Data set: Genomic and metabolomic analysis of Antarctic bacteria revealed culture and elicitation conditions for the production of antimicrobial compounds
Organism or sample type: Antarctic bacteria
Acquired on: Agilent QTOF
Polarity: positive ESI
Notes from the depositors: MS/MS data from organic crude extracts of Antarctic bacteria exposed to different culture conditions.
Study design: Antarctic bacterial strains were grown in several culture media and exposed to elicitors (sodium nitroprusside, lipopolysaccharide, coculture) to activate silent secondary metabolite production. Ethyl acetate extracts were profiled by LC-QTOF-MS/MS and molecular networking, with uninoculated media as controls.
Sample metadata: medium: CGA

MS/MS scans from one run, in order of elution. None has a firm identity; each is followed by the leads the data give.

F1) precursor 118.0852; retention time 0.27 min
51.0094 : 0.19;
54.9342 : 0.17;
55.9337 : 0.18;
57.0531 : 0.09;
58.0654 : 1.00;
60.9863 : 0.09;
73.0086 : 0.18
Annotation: Tentative composition C5H12NO2+. Class: Carboxylic acids and derivatives. Estimated probability 0.89.
Peak assignments: 58.0654 C3H8N+ (loss of C2H4O2)

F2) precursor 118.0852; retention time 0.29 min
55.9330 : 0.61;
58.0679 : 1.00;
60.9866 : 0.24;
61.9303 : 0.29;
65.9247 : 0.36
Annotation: Tentative composition C5H12NO2+. Some main peaks are unassigned, so the spectrum may be mixed.

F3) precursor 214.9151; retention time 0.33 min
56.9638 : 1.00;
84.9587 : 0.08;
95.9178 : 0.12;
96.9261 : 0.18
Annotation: Reads as inorganic or metal-containing ion. Estimated probability 0.80.

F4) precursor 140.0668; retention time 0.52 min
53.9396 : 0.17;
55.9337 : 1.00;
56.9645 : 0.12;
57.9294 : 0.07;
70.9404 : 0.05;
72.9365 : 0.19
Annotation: Reads as inorganic or metal-containing ion. Estimated probability 0.80.

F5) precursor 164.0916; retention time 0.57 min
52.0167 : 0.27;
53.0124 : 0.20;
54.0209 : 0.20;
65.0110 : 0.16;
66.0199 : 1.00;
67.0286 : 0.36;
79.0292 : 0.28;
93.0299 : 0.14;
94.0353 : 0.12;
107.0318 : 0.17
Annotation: [M+H]+ of C7H9N5, probably 6-dimethylaminopurine, CN(C)c1ncnc2nc[nH]c12. Estimated probability 0.87.
Peak assignments: 52.0167 C3H2N+; 53.0124 C2HN2+; 67.0286 C3H3N2+ (loss of C4H7N3); 79.0292 C4H3N2+ (loss of C3H7N3)
Candidates for C7H9N5 [M+H]+, with the chance of each: 0.87 6-dimethylaminopurine, CN(C)c1ncnc2nc[nH]c12; 0.13 something else

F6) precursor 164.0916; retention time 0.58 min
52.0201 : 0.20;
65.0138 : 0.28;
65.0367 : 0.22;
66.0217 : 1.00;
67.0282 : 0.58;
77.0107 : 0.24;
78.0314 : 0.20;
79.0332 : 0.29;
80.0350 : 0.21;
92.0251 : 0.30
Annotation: [M+H]+ of C7H9N5; best candidate, uncertain: 6-dimethylaminopurine, CN(C)c1ncnc2nc[nH]c12. This scan alone may not settle the call. Estimated probability 0.67.
Peak assignments: 65.0138 C3HN2+ (loss of C4H9N3); 67.0282 C3H3N2+ (loss of C4H7N3); 92.0251 C4H2N3+ (loss of C3H8N2)
Candidates for C7H9N5 [M+H]+, with the chance of each: 0.67 6-dimethylaminopurine, CN(C)c1ncnc2nc[nH]c12; 0.33 something else

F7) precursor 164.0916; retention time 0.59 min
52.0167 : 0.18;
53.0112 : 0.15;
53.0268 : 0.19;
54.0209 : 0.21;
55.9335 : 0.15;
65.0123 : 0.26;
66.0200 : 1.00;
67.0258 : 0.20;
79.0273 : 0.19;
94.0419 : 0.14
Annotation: [M+H]+ of C7H9N5, probably 6-dimethylaminopurine, CN(C)c1ncnc2nc[nH]c12. Class: Imidazopyrimidines. Estimated probability 0.80.
Peak assignments: 52.0167 C3H2N+; 65.0123 C3HN2+ (loss of C4H9N3); 79.0273 C4H3N2+ (loss of C3H7N3)
Candidates for C7H9N5 [M+H]+, with the chance of each: 0.80 6-dimethylaminopurine, CN(C)c1ncnc2nc[nH]c12; 0.05 N,N-dimethylpurin-4-amine, CN(C)C12N=CN=CC1=NC=N2; 0.15 something else

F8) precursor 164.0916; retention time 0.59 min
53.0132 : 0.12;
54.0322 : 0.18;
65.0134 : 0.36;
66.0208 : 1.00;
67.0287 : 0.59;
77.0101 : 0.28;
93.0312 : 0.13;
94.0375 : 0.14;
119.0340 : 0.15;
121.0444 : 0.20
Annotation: [M+H]+ of C7H9N5, probably 6-dimethylaminopurine, CN(C)c1ncnc2nc[nH]c12. Estimated probability 0.83.
Peak assignments: 53.0132 C2HN2+; 54.0322 C3H4N+; 65.0134 C3HN2+ (loss of C4H9N3); 67.0287 C3H3N2+ (loss of C4H7N3); 119.0340 C5H3N4+ (loss of C2H7N)
Candidates for C7H9N5 [M+H]+, with the chance of each: 0.83 6-dimethylaminopurine, CN(C)c1ncnc2nc[nH]c12; 0.17 something else

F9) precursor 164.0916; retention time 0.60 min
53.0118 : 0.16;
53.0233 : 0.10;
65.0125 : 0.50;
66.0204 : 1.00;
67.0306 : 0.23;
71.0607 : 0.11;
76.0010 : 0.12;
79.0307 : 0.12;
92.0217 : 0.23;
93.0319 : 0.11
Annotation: [M+H]+ of C7H9N5, probably 6-dimethylaminopurine, CN(C)c1ncnc2nc[nH]c12. Estimated probability 0.87.
Peak assignments: 53.0118 C2HN2+; 65.0125 C3HN2+ (loss of C4H9N3); 71.0607 C3H7N2+ (loss of C4H3N3)
Candidates for C7H9N5 [M+H]+, with the chance of each: 0.87 6-dimethylaminopurine, CN(C)c1ncnc2nc[nH]c12; 0.13 something else

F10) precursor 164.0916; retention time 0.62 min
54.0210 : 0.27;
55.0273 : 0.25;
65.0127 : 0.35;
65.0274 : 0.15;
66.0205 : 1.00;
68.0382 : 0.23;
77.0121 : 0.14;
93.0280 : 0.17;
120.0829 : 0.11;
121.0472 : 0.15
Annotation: C7H10N5+; most likely C7H9N5 as [M+H]+. No structure assigned. Estimated probability 0.75.
Peak assignments: 55.0273 C2H3N2+; 65.0127 C3HN2+ (loss of C4H9N3); 77.0121 C4HN2+ (loss of C3H9N3)
Candidates for C7H9N5 [M+H]+, with the chance of each: 0.29 6-dimethylaminopurine, CN(C)c1ncnc2nc[nH]c12; 0.71 something else

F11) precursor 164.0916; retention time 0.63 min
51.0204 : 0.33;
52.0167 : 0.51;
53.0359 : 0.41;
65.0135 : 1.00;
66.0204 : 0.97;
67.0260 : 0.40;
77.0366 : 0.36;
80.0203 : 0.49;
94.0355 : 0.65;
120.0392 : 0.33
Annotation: [M+H]+ of C7H9N5; a weak lead is 6-dimethylaminopurine, CN(C)c1ncnc2nc[nH]c12 or something close to it. Some main peaks are unassigned, so the spectrum may be mixed.

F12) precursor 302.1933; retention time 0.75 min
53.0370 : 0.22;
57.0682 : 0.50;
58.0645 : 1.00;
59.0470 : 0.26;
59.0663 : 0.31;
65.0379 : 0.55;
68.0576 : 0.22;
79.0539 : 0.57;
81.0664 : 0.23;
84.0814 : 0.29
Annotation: C15H28NO5+; most likely C15H27NO5 as [M+H]+. No structure assigned. This scan alone may not settle the call. Estimated probability 0.75.
Peak assignments: 53.0370 C4H5+; 57.0682 C4H9+; 58.0645 C3H8N+; 65.0379 C5H5+; 79.0539 C6H7+; 84.0814 C5H10N+
Candidates for C15H27NO5 [M+H]+, with the chance of each: 0.08 CC1(C)CC(OC(=O)CCC(=O)O)CC(C)(C)N1CCO; 0.03 CC1(C)CC(O)CC(C)(C)N1CCOC(=O)CCC(=O)O; 0.89 something else

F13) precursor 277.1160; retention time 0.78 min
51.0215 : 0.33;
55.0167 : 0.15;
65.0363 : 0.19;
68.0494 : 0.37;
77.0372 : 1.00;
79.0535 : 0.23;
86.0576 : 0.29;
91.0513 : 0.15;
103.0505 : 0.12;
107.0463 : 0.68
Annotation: [M+H]+ of C14H16N2O4; a weak lead is cyclo(3-Hydroxy-Pro-Tyr), O=C1NC(Cc2ccc(O)cc2)C(=O)N2CC(O)CC12 or something close to it. Class: Carboxylic acids and derivatives. Estimated probability 0.61.
Peak assignments: 51.0215 C4H3+; 55.0167 C3H3O+; 68.0494 C4H6N+; 77.0372 C6H5+; 79.0535 C6H7+; 91.0513 C2H7N2O2+; 103.0505 C3H7N2O2+; 107.0463 C2H7N2O3+
Candidates for C14H16N2O4 [M+H]+, with the chance of each: 0.61 cyclo(3-Hydroxy-Pro-Tyr), O=C1NC(Cc2ccc(O)cc2)C(=O)N2CC(O)CC12; 0.39 something else

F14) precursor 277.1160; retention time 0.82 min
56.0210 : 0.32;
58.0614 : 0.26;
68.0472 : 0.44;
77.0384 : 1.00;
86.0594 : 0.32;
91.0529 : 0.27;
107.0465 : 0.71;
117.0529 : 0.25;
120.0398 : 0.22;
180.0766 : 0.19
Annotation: Composition C14H17N2O4+; not identified further. This scan alone may not settle the call.

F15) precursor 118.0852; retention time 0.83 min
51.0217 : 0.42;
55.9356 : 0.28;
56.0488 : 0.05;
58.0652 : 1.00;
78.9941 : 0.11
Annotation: Tentative composition C5H12NO2+. Estimated probability 0.86.
Peak assignments: 51.0217 C4H3+ (loss of CH9NO2); 56.0488 C3H6N+ (loss of C2H6O2); 58.0652 C3H8N+ (loss of C2H4O2)
